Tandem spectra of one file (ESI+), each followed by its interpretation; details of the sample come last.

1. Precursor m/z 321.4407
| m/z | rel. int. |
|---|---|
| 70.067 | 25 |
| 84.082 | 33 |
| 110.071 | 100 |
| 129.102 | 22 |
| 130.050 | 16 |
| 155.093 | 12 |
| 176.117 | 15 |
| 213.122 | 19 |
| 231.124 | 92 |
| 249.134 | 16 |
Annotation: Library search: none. Formula: undetermined. Low-mass fragments fit 110.071 C5H8N3+. RT 50 s.

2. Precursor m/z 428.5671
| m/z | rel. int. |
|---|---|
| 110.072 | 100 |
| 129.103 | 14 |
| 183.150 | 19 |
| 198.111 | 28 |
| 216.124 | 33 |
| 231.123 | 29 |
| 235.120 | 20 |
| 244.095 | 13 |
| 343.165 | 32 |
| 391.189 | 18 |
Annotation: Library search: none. Formula: undetermined. Low-mass fragments fit 129.103 C6H13N2O+. RT 135 s.

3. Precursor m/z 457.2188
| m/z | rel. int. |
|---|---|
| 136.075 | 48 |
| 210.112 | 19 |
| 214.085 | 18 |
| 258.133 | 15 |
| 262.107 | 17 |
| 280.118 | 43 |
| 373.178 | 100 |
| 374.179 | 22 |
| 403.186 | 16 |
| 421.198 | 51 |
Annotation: Peaks explained: 421.198 C21H29N2O7+, 403.186 C21H27N2O6+, 280.118 C14H18NO5+, 262.107 C14H16NO4+, 210.112 C11H16NO3+, 136.075 C8H10NO+. Ion C21H33N2O9+, likely [M+H]+ of C21H32N2O9; structure open. Likely class: Carboxylic acids and derivatives. (p = 0.90). RT 142 s.

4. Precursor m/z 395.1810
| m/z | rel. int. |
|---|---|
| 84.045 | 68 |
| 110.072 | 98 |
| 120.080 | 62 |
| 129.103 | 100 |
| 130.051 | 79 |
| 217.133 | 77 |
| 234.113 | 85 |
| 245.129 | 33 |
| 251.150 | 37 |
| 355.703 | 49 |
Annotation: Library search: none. Formula: undetermined. Low-mass fragments fit 120.080 C8H10N+, 84.045 C4H6NO+. RT 190 s.

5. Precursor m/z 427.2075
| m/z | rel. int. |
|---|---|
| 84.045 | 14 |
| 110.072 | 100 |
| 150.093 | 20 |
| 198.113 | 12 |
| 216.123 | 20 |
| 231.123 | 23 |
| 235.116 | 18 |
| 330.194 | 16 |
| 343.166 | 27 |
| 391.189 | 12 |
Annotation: Ion C20H31N2O8+, likely [M+H]+ of C20H30N2O8; structure open. Likely class: Cinnamic acids and derivatives. A better scan would help confirm this. (p = 0.92). RT 114 s.
Chance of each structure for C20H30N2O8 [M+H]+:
20% COc1cc(C=CC(=O)NCCCCNCC(=O)C(O)C(O)C(O)CO)ccc1O (in silico)
80% other

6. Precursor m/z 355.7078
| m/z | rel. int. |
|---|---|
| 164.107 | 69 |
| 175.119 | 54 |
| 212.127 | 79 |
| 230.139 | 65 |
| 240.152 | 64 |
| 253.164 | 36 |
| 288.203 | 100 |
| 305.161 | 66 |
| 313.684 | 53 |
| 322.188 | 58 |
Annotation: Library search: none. Formula: undetermined. RT 225 s.

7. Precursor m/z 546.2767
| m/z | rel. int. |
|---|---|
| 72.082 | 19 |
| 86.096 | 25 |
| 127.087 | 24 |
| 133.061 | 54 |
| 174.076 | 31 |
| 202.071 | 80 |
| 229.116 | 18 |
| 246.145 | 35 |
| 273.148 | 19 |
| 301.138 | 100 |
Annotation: Tentative composition C23H40N5O10+. The call may need more than this one scan. (p = 0.60). RT 201 s.

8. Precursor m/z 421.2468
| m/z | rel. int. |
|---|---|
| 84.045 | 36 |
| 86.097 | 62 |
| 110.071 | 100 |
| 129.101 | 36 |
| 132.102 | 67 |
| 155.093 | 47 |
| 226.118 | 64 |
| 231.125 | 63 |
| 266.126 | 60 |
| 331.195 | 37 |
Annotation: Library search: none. Formula: undetermined. Low-mass fragments fit 155.093 C6H11N4O+, 110.071 C5H8N3+, 84.045 C4H6NO+. RT 218 s.

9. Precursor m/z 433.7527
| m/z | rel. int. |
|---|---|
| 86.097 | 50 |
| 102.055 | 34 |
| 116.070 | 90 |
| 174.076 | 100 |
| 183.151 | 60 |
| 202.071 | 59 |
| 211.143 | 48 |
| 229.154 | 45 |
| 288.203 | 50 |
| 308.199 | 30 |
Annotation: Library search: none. Formula: undetermined. Low-mass fragments fit 116.070 C5H10NO2+, 102.055 C4H8NO2+, 86.097 C5H12N+. RT 228 s.

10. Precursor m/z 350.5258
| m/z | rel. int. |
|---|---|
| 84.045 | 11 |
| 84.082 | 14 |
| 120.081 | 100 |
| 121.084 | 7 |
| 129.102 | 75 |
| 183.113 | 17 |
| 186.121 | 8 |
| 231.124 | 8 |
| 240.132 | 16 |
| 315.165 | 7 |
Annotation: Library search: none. Formula: undetermined. Low-mass fragments fit 129.102 C6H13N2O+, 120.081 C8H10N+. RT 167 s.

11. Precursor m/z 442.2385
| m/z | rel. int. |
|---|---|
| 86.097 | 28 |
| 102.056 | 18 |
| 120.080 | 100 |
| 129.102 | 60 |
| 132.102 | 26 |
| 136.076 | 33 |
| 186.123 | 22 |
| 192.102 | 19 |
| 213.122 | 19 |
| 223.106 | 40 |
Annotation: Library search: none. Formula: undetermined. Low-mass fragments fit 136.076 C8H10NO+, 129.102 C6H13N2O+, 86.097 C5H12N+. RT 203 s.

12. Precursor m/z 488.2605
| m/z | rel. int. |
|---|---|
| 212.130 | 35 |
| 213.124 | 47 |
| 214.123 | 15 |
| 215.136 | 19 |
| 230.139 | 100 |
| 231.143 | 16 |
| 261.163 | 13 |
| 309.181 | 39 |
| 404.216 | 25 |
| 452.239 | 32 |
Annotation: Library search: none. Formula: undetermined. Mass differences fit 2 H2O to 452.239. RT 105 s.

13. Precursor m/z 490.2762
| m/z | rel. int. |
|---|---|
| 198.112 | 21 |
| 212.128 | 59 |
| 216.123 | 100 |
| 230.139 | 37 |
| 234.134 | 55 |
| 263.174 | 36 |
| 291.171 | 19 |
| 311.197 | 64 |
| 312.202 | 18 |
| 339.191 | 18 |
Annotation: Main product ions: 311.197 C16H27N2O4+, 216.123 C10H18NO4+, 212.128 C11H18NO3+. Ion C22H40N3O9+, likely [M+H]+ of C22H39N3O9; structure open. Likely class: Carboxylic acids and derivatives. (p = 0.86). RT 175 s.

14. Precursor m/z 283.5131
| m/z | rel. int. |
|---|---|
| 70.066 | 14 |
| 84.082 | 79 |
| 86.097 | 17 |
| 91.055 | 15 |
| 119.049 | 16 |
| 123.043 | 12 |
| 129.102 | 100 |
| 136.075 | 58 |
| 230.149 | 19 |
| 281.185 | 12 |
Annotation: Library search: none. Formula: undetermined. RT 191 s.

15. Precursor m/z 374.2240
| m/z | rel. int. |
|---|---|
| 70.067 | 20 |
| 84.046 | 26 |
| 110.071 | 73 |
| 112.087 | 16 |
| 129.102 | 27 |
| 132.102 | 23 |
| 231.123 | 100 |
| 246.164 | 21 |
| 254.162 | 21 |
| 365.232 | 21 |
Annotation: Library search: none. Formula: undetermined. Low-mass fragments fit 112.087 C5H10N3+, 110.071 C5H8N3+. RT 226 s.

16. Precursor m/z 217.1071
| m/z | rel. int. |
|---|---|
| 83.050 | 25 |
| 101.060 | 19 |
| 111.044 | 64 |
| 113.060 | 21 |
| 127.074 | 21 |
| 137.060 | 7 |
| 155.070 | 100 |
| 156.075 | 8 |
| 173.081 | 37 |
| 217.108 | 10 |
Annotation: Fragments: 173.081 C8H13O4+, 155.070 C8H11O3+, 111.044 C6H7O2+. [M+H]+ of C10H16O5; best candidate, uncertain: Lactone G (AA-DEG), O=C1CCCCC(=O)OCCOCCO1. (p = 0.61). RT 211 s.
Chance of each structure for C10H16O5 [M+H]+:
61% Lactone G (AA-DEG), O=C1CCCCC(=O)OCCOCCO1
39% other

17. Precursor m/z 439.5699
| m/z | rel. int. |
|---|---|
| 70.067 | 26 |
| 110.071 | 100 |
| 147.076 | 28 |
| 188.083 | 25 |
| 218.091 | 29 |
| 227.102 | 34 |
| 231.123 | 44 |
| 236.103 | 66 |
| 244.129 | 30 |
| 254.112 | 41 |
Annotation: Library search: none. Formula: undetermined. Low-mass fragments fit 147.076 C5H11N2O3+, 110.071 C5H8N3+. RT 94 s.

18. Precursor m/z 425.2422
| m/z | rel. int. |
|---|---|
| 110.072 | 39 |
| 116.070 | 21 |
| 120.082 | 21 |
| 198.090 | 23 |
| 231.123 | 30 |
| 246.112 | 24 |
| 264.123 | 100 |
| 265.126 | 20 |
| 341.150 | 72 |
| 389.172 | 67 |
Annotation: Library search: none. Formula: undetermined. RT 170 s.

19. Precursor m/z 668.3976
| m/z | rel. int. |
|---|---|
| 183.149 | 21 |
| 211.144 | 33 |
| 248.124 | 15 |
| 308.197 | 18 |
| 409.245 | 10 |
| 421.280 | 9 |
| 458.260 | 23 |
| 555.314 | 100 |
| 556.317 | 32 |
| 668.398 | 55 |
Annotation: Assigned ions: 555.314 C25H43N6O8+, 458.260 C20H36N5O7+, 211.144 C11H19N2O2+, 183.149 C10H19N2O+. [M+H]+ of C31H53N7O9; a weak lead is CCC(C)C(N)C(=O)N1CCCC1C(=O)N1CCCC1C(=O)NC(CC(C)C)C(=O)NC(C(=O)NC(CCC(N)=O)C(=O)O)C(C)O or something close to it. Likely class: Polypeptides. (p = 0.52). RT 216 s.
Chance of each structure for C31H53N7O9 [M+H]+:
24% CCC(C)C(N)C(=O)N1CCCC1C(=O)N1CCCC1C(=O)NC(CC(C)C)C(=O)NC(C(=O)NC(CCC(N)=O)C(=O)O)C(C)O
76% other

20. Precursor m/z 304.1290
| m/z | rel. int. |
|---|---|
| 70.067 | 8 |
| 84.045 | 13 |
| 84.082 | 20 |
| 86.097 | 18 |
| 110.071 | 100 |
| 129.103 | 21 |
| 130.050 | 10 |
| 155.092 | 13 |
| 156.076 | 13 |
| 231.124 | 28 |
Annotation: Fragments: 156.076 C6H10N3O2+, 129.103 C6H13N2O+, 110.071 C5H8N3+, 86.097 C5H12N+. Tentative composition C15H18N3O4+. Likely class: Carboxylic acids and derivatives. (p = 0.63). RT 74 s.

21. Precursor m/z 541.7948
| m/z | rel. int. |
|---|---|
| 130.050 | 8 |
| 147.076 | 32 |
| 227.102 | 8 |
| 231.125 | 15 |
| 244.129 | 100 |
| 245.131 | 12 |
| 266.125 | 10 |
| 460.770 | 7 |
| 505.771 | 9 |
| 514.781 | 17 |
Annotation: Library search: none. Formula: undetermined. Low-mass fragments fit 147.076 C5H11N2O3+, 130.050 C5H8NO3+. RT 92 s.

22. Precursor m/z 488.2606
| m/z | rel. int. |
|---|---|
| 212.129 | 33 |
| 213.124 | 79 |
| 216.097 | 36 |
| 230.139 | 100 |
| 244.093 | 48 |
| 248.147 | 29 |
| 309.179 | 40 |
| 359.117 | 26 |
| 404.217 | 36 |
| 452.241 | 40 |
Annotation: Fragment formulas: 452.241 C22H34N3O7+, 244.093 C9H14N3O5+, 230.139 C11H20NO4+, 213.124 C10H17N2O3+. Ion C22H38N3O9+, likely [M+H]+ of C22H37N3O9; structure open. (p = 0.88). RT 59 s.
Chance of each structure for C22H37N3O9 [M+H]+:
10% CC(C)CC(NCC(=O)C(O)C(O)C(O)CO)C(=O)N1CCCC1C(=O)N1CCCC1C(=O)O (in silico)
6% CCC(C)C(NCC(=O)C(O)C(O)C(O)CO)C(=O)N1CCCC1C(=O)N1CCCC1C(=O)O (in silico)
84% other

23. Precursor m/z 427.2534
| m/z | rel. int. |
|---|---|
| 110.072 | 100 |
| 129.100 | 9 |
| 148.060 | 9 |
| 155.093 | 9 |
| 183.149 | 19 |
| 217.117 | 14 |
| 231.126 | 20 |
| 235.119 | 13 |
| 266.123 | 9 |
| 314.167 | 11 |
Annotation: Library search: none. Formula: undetermined. Low-mass fragments fit 110.072 C5H8N3+. RT 102 s.

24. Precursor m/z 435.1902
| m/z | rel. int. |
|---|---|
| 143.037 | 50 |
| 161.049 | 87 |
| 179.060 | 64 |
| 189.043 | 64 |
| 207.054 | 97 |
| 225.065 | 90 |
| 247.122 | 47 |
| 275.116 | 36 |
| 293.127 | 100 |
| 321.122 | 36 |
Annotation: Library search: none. Tentative formulas, best first: C17H31N4O7S+ (94% of fragment height). RT 131 s.

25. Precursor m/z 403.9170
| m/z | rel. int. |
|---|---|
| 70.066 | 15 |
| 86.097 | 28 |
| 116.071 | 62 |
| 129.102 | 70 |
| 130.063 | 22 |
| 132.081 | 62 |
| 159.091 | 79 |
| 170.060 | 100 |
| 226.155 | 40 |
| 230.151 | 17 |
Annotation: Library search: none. Formula: undetermined. Low-mass fragments fit 159.091 C10H11N2+, 129.102 C6H13N2O+, 116.071 C5H10NO2+. RT 222 s.

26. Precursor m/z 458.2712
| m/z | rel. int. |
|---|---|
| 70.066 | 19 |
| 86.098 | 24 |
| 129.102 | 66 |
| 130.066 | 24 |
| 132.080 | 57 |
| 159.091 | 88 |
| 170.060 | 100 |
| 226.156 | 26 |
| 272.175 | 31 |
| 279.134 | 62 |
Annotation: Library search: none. Formula: undetermined. Low-mass fragments fit 159.091 C10H11N2+, 132.080 C9H10N+. RT 230 s.

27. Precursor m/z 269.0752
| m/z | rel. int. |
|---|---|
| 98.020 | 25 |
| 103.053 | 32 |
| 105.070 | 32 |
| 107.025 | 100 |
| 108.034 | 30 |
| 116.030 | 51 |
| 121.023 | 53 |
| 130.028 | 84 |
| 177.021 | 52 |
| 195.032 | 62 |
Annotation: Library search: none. Formula: undetermined. RT 183 s.

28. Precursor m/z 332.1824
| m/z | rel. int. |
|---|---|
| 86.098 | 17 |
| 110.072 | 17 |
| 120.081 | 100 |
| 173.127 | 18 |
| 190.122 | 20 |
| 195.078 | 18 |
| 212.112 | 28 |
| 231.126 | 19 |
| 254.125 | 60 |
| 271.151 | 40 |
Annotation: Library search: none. Formula: undetermined. Low-mass fragments fit 120.081 C8H10N+. RT 201 s.

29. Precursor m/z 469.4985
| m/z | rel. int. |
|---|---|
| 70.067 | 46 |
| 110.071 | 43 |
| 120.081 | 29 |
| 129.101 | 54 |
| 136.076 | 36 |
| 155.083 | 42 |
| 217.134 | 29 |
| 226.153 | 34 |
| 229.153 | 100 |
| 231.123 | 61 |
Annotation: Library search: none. Formula: undetermined. Low-mass fragments fit 136.076 C8H10NO+, 120.081 C8H10N+, 110.071 C5H8N3+. RT 245 s.

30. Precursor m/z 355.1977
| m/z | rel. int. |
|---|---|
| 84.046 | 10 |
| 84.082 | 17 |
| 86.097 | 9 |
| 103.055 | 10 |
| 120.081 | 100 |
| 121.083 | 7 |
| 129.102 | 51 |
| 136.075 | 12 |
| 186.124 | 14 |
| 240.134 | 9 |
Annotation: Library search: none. Tentative formulas, best first: C16H27N4O5+ (67% of fragment height). Low-mass fragments fit 129.102 C6H13N2O+, 120.081 C8H10N+, 103.055 C8H7+. RT 193 s.

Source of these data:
Source given for the study: food metagenome
Instrument: maXis
Method: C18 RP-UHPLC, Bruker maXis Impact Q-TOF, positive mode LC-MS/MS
Material: food and beverage
Extract: ethanol
Data set: Global Foodomics dataset 3500
Tags: food
